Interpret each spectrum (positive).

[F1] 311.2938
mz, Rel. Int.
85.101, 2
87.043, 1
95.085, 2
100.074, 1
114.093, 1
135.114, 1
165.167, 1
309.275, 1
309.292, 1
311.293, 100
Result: Likely formula C20H38O2 ([M+H]+, ion C20H39O2+). Observed at 6.8 min.

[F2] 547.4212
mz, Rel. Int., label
171.137, 100, C10H19O2+
172.141, 5, 
199.168, 4, C12H23O2+
215.160, 1, 
227.200, 93, C14H27O2+
228.203, 13, 
229.205, 2, 
Result: Tentatively CCCCCCCCCCCC(=O)OCCOCCOCCOCCOCCOC(=O)CCCCCCC or a related isomer (C30H58O8, [M+H]+). Likely class: Glycerolipids. Observed at 6.9 min.
Structure candidates for C30H58O8 [M+H]+, most likely first: CCCCCCCCCCCC(=O)OCCOCCOCCOCCOCCOC(=O)CCCCCCC: 0.70 | CCCCCCCCCCCC(=O)OCCOCCOCCOCCOCCOC(=O)C(CC)CCCC: 0.08 | something else: 0.22

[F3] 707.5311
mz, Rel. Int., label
171.137, 40, C10H19O2+
172.141, 4, 
184.073, 6, 
199.169, 100, C12H23O2+
200.172, 14, 
227.200, 97, 
228.203, 13, 
255.231, 41, C16H31O2+
256.234, 7, 
339.324, 16, C22H43O2+
Result: Best ion formula, uncertain: C38H75O11+. Observed at 7.0 min.
Structure candidates for C38H74O11 [M+H]+, most likely first: CCCCCCCCCCCCCC(=O)OCCOCCOCCOCCOCCOCCOCCOCCOC(=O)CCCCCCC (in silico): 0.14 | something else: 0.86

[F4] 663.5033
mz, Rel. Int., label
133.087, 2, 
171.136, 2, 
177.109, 1, 
199.169, 100, C12H23O2+
200.172, 11, 
227.199, 93, C14H27O2+
228.203, 13, 
255.232, 1, 
339.325, 20, 
340.328, 3, 
Result: Best ion formula, uncertain: C36H71O10+. Another ion of the same compound would help confirm this. Observed at 7.1 min.

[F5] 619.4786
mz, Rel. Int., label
85.100, 2, 
171.137, 11, C10H19O2+
172.140, 1, 
199.168, 92, C12H23O2+
200.172, 12, 
227.200, 100, C14H27O2+
228.204, 13, 
255.231, 16, C16H31O2+
256.234, 2, 
Result: [M+H]+ of C34H66O9; probably CCCCCCCCCCCC(=O)OCCOCCOCCOCCOCCOCCOC(=O)CCCCCCCCC or a near isomer. Observed at 7.2 min.

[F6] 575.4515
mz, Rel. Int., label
109.099, 3, 
171.137, 89, C10H19O2+
172.140, 11, 
199.168, 51, C12H23O2+
200.172, 5, 
227.199, 34, C14H27O2+
228.203, 9, 
255.231, 100, C16H31O2+
256.235, 17, 
573.370, 2, 
Result: Best ion formula, uncertain: C32H63O8+. Observed at 7.4 min.
Structure candidates for C32H62O8 [M+H]+, most likely first: CCCCCCCCCCCCCC(=O)OCCOCCOCCOCCOCCOC(=O)CCCCCCC (in silico): 0.16 | something else: 0.84

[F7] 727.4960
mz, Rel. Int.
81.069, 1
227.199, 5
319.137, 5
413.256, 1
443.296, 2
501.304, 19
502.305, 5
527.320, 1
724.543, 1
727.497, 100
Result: No confident formula. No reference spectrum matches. Observed at 7.5 min.

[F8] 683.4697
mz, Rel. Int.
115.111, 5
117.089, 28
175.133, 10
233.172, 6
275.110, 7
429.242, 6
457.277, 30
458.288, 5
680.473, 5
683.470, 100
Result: No confident formula. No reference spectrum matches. Observed at 7.7 min.

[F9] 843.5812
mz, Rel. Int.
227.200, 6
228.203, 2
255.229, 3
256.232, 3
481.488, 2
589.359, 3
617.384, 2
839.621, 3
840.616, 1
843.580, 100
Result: No confident formula. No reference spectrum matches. Observed at 7.8 min.

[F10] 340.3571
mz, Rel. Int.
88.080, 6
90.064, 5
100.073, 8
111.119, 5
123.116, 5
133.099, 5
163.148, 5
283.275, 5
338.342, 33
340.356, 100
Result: No confident formula. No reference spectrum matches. Observed at 7.8 min.

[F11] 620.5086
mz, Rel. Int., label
95.086, 1, 
171.137, 1, 
199.168, 9, C12H23O2+
227.200, 100, C14H27O2+
228.203, 15, 
229.207, 1, 
255.231, 8, C16H31O2+
256.235, 2, 
425.280, 1, 
620.506, 6, C34H70NO8+ (precursor)
Result: Tentatively CCCCCCCCCCCC(=O)OCCOCCOCCOCCOCCOC(=O)CCCCCCCCCCC or a related isomer (C34H66O8, [M+NH4]+). Likely class: Fatty Acyls. Observed at 7.9 min.
Structure candidates for C34H66O8 [M+NH4]+, most likely first: CCCCCCCCCCCC(=O)OCCOCCOCCOCCOCCOC(=O)CCCCCCCCCCC: 0.57 | something else: 0.43

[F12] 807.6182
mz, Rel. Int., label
171.137, 87, C10H19O2+
172.140, 11, 
199.168, 7, C12H23O2+
227.200, 41, C14H27O2+
228.202, 6, 
255.231, 45, C16H31O2+
256.234, 5, 
283.260, 7, C18H35O2+
311.294, 100, 
312.296, 17, 
Result: Best ion formula, uncertain: C44H87O12+. Observed at 7.9 min.

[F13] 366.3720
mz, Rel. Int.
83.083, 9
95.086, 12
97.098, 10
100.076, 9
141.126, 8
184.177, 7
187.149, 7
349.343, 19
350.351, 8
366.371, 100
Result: Probably FA 24:1 amide, C24H47NO, as [M+H]+. Observed at 8.1 min.

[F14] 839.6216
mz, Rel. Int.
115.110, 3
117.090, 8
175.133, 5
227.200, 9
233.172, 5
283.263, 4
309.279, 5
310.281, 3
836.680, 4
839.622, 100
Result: No confident formula. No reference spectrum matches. Observed at 8.5 min.

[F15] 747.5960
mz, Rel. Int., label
83.085, 1, 
227.199, 70, C14H27O2+
228.204, 8, 
255.231, 100, C16H31O2+
256.234, 19, 
283.262, 72, C18H35O2+
284.265, 13, 
285.264, 2, 
311.293, 2, 
Result: [M+H]+ of C42H82O10; probably CCCCCCCCCCCCCCCC(=O)OCCOCCOCCOCCOCCOCCOCCOC(=O)CCCCCCCCCCC or a near isomer. Observed at 8.6 min.

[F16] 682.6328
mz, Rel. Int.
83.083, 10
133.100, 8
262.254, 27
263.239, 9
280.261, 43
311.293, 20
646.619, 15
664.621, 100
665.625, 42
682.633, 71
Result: Tentative formulas, best first: C42H84NO5+ 0.94. If right, neutral C42H83NO5, [M+H]+. If C42H84NO5+: main product ions: 664.621 C42H82NO4+, 311.293 C20H39O2+, 280.261 C18H34NO+, 133.100 C10H13+. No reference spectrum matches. Observed at 8.7 min.

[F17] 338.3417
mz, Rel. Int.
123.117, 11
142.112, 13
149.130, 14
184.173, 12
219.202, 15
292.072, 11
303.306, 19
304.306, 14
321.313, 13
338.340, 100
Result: Best ion formula, uncertain: C22H44NO+. Observed at 9.0 min.

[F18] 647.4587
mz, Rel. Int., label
147.115, 21, C11H15+
159.018, 5, C6H8O3P+
189.163, 5, C14H21+
235.051, 11, 
291.112, 15, C16H20O3P+
292.115, 4, 
347.174, 17, C20H28O3P+
348.179, 5, 
441.288, 9, 
647.458, 100, C42H64O3P+ (precursor)
Result: [M+H]+ of C42H63O3P; best candidate, uncertain: Irgafos 168, CC(C)(C)c1ccc(OP(Oc2ccc(C(C)(C)C)cc2C(C)(C)C)Oc2ccc(C(C)(C)C)cc2C(C)(C)C)c(C(C)(C)C)c1. Likely class: Benzene and substituted derivatives. Observed at 9.1 min.
Structure candidates for C42H63O3P [M+H]+, most likely first: Irgafos 168, CC(C)(C)c1ccc(OP(Oc2ccc(C(C)(C)C)cc2C(C)(C)C)Oc2ccc(C(C)(C)C)cc2C(C)(C)C)c(C(C)(C)C)c1: 0.65 | tris[2-tert-butyl-4-(2-methylpropyl)phenyl] phosphite, CC(C)Cc1ccc(OP(Oc2ccc(CC(C)C)cc2C(C)(C)C)Oc2ccc(CC(C)C)cc2C(C)(C)C)c(C(C)(C)C)c1: 0.03 | something else: 0.32

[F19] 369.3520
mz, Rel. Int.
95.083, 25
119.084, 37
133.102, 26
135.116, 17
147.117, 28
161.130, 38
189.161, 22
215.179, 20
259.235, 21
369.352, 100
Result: No confident formula. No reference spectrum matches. Observed at 9.2 min.

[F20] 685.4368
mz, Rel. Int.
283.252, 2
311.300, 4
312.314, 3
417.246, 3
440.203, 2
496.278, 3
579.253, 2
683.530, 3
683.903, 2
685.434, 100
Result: Best ion formula, uncertain: C42H63NaO4P+. Another ion of the same compound would help confirm this. Observed at 9.3 min.

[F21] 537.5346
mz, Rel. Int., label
254.245, 2, 
280.298, 1, 
281.292, 32, C18H37N2+
282.278, 100, C18H36NO+
283.281, 20, 
284.287, 2, 
299.304, 66, C18H39N2O+
300.308, 6, 
519.524, 4, 
537.533, 44, C34H69N2O2+ (precursor)
Result: Tentatively N-[2-(hexadecanoylamino)ethyl]hexadecanamide, CCCCCCCCCCCCCCCC(=O)NCCNC(=O)CCCCCCCCCCCCCCC or a related isomer (C34H68N2O2, [M+H]+). Likely class: Fatty Acyls. Observed at 9.5 min.
Structure candidates for C34H68N2O2 [M+H]+, most likely first: N-[2-(hexadecanoylamino)ethyl]hexadecanamide, CCCCCCCCCCCCCCCC(=O)NCCNC(=O)CCCCCCCCCCCCCCC: 0.68 | something else: 0.32

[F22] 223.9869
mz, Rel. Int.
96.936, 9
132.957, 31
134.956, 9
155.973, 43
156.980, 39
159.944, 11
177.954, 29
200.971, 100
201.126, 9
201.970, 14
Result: Likely inorganic or metal-containing ion. Observed at 10.2 min.

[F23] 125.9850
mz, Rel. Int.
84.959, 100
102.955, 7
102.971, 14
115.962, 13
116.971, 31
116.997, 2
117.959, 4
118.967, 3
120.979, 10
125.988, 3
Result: Likely inorganic or metal-containing ion. Observed at 10.3 min.

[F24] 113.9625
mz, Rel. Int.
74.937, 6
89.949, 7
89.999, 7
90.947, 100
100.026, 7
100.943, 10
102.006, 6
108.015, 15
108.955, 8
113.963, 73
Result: Likely inorganic or metal-containing ion. Observed at 10.3 min.

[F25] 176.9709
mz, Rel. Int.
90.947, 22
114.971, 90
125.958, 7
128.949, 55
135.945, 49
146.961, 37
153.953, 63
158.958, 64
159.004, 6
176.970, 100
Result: Likely inorganic or metal-containing ion. Observed at 10.4 min.

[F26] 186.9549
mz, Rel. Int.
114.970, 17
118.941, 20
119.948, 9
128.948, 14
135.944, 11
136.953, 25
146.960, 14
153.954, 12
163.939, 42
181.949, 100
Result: Likely inorganic or metal-containing ion. Observed at 10.4 min.

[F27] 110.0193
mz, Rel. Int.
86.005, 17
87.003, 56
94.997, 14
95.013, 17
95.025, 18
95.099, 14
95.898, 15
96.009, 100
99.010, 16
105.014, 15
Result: Probably not a sample metabolite as such: magnesium adduct ion, MgC2H7O2Na+. A better scan would help confirm this. Observed at 10.5 min.

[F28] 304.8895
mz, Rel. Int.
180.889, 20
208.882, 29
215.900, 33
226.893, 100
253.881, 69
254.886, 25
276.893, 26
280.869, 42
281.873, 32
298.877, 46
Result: Likely inorganic or metal-containing ion. Observed at 10.5 min.

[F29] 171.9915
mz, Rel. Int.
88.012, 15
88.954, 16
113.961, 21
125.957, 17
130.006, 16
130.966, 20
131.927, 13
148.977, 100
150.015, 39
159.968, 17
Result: Likely inorganic or metal-containing ion. Observed at 10.6 min.

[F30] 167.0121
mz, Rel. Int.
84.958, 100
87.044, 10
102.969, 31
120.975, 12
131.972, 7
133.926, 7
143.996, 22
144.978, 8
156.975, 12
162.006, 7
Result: Likely inorganic or metal-containing ion. Observed at 10.6 min.

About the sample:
Organism: Homo sapiens
MS platform: maXis
Preparation in this study: Fecal swab heads extracted with 90% ethanol-water, sonicated, dried and resuspended; reverse-phase C18 UHPLC on Bruker Impact HD qTOF, positive ESI, data-dependent MS/MS.
Material: feces (swab extract)
Extract: 90% ethanol-water
Title: AMG Veg 500 09222016
